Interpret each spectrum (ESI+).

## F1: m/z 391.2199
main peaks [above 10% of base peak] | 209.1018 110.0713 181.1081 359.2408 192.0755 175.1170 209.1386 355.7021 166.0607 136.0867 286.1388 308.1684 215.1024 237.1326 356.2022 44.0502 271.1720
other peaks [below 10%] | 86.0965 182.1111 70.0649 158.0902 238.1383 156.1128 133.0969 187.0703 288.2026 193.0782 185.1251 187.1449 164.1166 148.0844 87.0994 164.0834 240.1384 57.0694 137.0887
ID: Small ions: 156.1128 C7H14N3O+, 136.0867 C7H10N3+, 133.0969 C5H13N2O2+, 86.0965 C5H12N+, 70.0649 C4H8N+.

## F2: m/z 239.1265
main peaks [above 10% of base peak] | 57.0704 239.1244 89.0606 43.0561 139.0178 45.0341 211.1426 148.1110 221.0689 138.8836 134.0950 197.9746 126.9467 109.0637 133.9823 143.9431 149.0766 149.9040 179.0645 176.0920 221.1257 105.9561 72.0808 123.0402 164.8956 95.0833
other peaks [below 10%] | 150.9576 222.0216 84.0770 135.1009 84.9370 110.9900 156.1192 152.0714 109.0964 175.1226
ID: Small ions: 148.1110 C10H14N+, 72.0808 C4H10N+, 57.0704 C4H9+, 45.0341 C2H5O+.

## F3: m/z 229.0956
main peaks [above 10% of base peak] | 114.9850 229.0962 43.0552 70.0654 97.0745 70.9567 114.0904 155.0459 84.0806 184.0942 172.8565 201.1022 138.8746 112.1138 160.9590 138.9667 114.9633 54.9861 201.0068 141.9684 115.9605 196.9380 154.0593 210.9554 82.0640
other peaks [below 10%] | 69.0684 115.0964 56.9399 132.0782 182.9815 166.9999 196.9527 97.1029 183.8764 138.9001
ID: Small ions: 84.0806 C5H10N+, 70.0654 C4H8N+. Possible markers: 84.0806 (lysine or pipecolate immonium), 70.0654 (proline immonium).

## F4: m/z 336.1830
main peaks [above 10% of base peak] | 247.0989 [C14H16ClN2+ (loss of C4H11NO)] 158.1539 [C9H20NO+ (loss of C9H7ClN2)] 336.1830 [C18H27ClN3O+ precursor]
other peaks [below 10%] | 90.0914 [C4H12NO+] 86.0974 248.1038 257.0918 60.0449 [C2H6NO+] 179.0332 183.1523 190.0299 148.0704 112.0876 [C5H10N3+] 199.1052 136.0758 223.0798 98.0596 247.0068 159.1565 275.1708 150.9863 299.8451 290.1580 300.8478 122.0693 170.0590 292.8573 206.0836 231.0688 205.0094 120.0789 149.0231
ID: Likely Hydroxychloroquine, CCN(CCO)CCCC(C)Nc1ccnc2cc(Cl)ccc12 (C18H26ClN3O, [M+H]+). Class: Quinolines and derivatives. Confidence 0.81.
Possible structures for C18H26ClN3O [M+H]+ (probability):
- Hydroxychloroquine, CCN(CCO)CCCC(C)Nc1ccnc2cc(Cl)ccc12 (81%)
- CC[N+]([O-])(CC)CCCC(C)Nc1ccnc2cc(Cl)ccc12 (5%)
- something else (14%)

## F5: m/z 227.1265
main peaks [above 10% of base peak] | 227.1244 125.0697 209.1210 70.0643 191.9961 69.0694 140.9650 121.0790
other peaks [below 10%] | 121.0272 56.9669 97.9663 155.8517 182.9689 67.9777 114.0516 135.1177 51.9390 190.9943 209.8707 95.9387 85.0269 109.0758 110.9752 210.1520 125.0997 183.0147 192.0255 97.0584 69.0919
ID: Small ions: 109.0758 C6H9N2+, 70.0643 C4H8N+, 69.0694 C5H9+. Possible markers: 70.0643 (proline immonium).

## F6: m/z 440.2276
main peaks [above 10% of base peak] | 58.0653 [C3H8N+] 422.2171 [C22H32NO7+ (loss of H2O)] 440.2274 [C22H34NO8+ precursor]
other peaks [below 10%] | 201.1248 423.2201 246.1852 [C16H24NO+ (loss of C6H10O7)] 264.1934 159.0802
ID: Tentatively CN(C)CC(c1ccc(OC2OC(C(=O)O)C(O)C(O)C2O)cc1)C1(O)CCCCC1 or a related isomer (C22H33NO8, [M+H]+). Class: Organooxygen compounds. Confidence 0.68.
Possible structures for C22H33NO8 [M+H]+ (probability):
- CN(C)CC(c1ccc(OC2OC(C(=O)O)C(O)C(O)C2O)cc1)C1(O)CCCCC1 (68%)
- something else (32%)

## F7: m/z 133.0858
main peaks [above 10% of base peak] | 45.0342 [C2H5O+ (loss of C4H8O2)] 68.9383 105.0694 44.9917
other peaks [below 10%] | 72.9372 60.9870 51.9403 71.9296 56.9669 118.0531 59.9305 104.9959 78.0459 114.9977 83.9308 88.9978 91.9037 106.0391 56.9409 43.0180 61.0126
ID: C6H13O3+; most likely C6H12O3 as [M+H]+. No structure assigned. Confidence 0.74.
Possible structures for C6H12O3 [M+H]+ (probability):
- Paraldehyde, CC1OC(C)OC(C)O1 (37%)
- something else (63%)

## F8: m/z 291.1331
main peaks [above 10% of base peak] | 273.1226 [C15H17N2O3+ (loss of H2O)] 291.1339 [C15H19N2O4+ precursor] 227.1161 245.1290 [C14H17N2O2+ (loss of CH2O2)]
other peaks [below 10%] | 70.0655 [C4H8N+] 172.8612 116.0677 84.0444 217.0877 128.0701 259.1139 126.0320 170.0438 234.0113 101.9626
ID: C15H19N2O4+; most likely C15H18N2O4 as [M+H]+. No structure assigned. Confidence 0.89.

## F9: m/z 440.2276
main peaks [above 10% of base peak] | 58.0655 [C3H8N+] 422.2162 [C22H32NO7+ (loss of H2O)] 440.2267 [C22H34NO8+ precursor]
other peaks [below 10%] | 201.1266 [C14H17O+] 246.1846 [C16H24NO+ (loss of C6H10O7)] 423.2165 264.1944 133.0644
ID: Tentatively CN(C)CC(c1ccc(OC2OC(C(=O)O)C(O)C(O)C2O)cc1)C1(O)CCCCC1 or a related isomer (C22H33NO8, [M+H]+). Class: Organooxygen compounds. Confidence 0.68.
Possible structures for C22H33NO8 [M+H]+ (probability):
- CN(C)CC(c1ccc(OC2OC(C(=O)O)C(O)C(O)C2O)cc1)C1(O)CCCCC1 (68%)
- something else (32%)

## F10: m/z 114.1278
main peaks [above 10% of base peak] | 72.9372 43.0549 [C3H7+ (loss of C4H9N)] 55.0546 [C4H7+ (loss of C3H9N)] 41.0392 [C3H5+ (loss of C4H11N)] 69.0700 [C5H9+ (loss of C2H7N)] 44.0501 [C2H6N+ (loss of C5H10)]
other peaks [below 10%] | 44.0135 55.9347 53.9401 69.9817 67.9986 71.9280
ID: C7H16N+; most likely C7H15N as [M+H]+. No structure assigned. Confidence 0.98.

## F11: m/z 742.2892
main peaks [above 10% of base peak] | 742.2893 [C30H44N7O15+ precursor] 637.2421 508.2017 490.1908 619.2308 [C26H39N2O15+ (loss of C4H5N5)] 601.2242 277.1179 472.1744
other peaks [below 10%] | 724.2793 [C30H42N7O14+ (loss of H2O)] 343.1228 449.1594 480.2089 [C21H30N5O8+] 120.0799 [C8H10N+] 325.1137 364.1439 620.2410 570.2405 189.0824 297.1232 [C17H17N2O3+] 301.1213 [C21H17O2+] 389.1246 509.2079 382.1532 638.2434 491.1967 694.8623 687.5363 483.2045 602.2075 361.1337 534.2175 454.1708 707.2678 371.1104 464.1793 265.0788
ID: Best ion formula, uncertain: C30H44N7O15+. Confidence 0.58.

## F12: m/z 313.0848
main peaks [above 10% of base peak] | 208.0413 [C10H10NO2S+ (loss of C3H7NO3)] 182.0267 [C8H8NO2S+ (loss of C5H9NO3)] 166.0319 [C8H8NOS+ (loss of C5H9NO4)] 271.0753 [C11H15N2O4S+ (loss of C2H2O)] 140.0151 254.8653
other peaks [below 10%] | 71.0840 91.0545 [C7H7+] 75.0549 [C2H7N2O+] 194.0271 [C9H8NO2S+ (loss of C4H9NO3)] 133.0477 102.0917 [C5H12NO+] 225.0712 266.8975 212.0346 113.0692 88.0389 [C3H6NO2+] 205.0388 276.9112 208.9232 158.0101 130.0483 229.0564 156.8902 198.9761 136.0491 225.9768 185.1139 200.9831 215.0461 123.0773 169.0726 164.8654 142.0304 127.9864 162.0226
ID: Likely Acetaminophen mercapturate, CC(=O)Nc1ccc(O)c(SCC(NC(C)=O)C(=O)O)c1 (C13H16N2O5S, [M+H]+). Class: Carboxylic acids and derivatives. Confidence 0.70.
Possible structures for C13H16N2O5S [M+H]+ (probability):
- Acetaminophen mercapturate, CC(=O)Nc1ccc(O)c(SCC(NC(C)=O)C(=O)O)c1 (70%)
- something else (30%)

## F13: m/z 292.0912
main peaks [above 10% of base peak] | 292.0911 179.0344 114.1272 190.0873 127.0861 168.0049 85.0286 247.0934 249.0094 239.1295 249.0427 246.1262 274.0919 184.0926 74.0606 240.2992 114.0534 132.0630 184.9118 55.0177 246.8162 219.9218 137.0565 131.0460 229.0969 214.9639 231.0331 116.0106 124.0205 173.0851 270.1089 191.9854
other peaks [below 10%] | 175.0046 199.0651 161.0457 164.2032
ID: Small ions: 85.0286 C4H5O2+, 74.0606 C3H8NO+, 55.0177 C3H3O+.

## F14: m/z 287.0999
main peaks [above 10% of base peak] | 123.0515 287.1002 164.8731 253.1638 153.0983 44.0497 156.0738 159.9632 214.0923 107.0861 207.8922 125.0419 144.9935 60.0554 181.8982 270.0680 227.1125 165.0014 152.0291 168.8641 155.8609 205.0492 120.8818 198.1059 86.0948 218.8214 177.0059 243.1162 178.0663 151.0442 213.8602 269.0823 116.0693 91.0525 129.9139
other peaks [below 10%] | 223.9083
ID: Small ions: 44.0497 C2H6N+.

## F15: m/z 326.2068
main peaks [above 10% of base peak] | 70.0649 [C4H8N+] 213.1226 [C10H17N2O3+ (loss of C6H11NO)] 86.0963 [C5H12N+] 183.1494 [C10H19N2O+ (loss of C6H9NO3)] 116.0706 [C5H10NO2+] 211.1444 [C11H19N2O2+ (loss of C5H9NO2)]
other peaks [below 10%] | 98.0601 [C5H8NO+] 326.2054 [C16H28N3O4+ precursor] 283.1022 112.0832 214.1250
ID: Tentatively Ile-Pro-Pro, CCC(C)C(N)C(=O)N1CCCC1C(=O)N1CCCC1C(=O)O or a related isomer (C16H27N3O4, [M+H]+). Class: Polypeptides. Confidence 0.57.
Possible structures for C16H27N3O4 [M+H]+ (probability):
- Ile-Pro-Pro, CCC(C)C(N)C(=O)N1CCCC1C(=O)N1CCCC1C(=O)O (57%)
- Leu-Pro-Pro, CC(C)CC(N)C(=O)N1CCCC1C(=O)N1CCCC1C(=O)O (13%)
- something else (30%)

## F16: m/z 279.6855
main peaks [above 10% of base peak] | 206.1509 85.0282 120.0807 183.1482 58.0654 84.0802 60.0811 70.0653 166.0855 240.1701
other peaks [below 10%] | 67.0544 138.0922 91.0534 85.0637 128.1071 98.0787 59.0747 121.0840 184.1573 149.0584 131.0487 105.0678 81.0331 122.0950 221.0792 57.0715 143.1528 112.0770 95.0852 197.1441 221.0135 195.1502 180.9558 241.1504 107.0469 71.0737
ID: Small ions: 70.0653 C4H8N+, 67.0544 C5H7+, 60.0811 C3H10N+, 58.0654 C3H8N+.

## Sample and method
Organism or sample type: Homo sapiens
Acquired on: 6545 Q-TOF LC/MS
Project: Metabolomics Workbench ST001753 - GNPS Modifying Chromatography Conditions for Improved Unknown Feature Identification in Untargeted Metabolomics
Keywords: GNPS
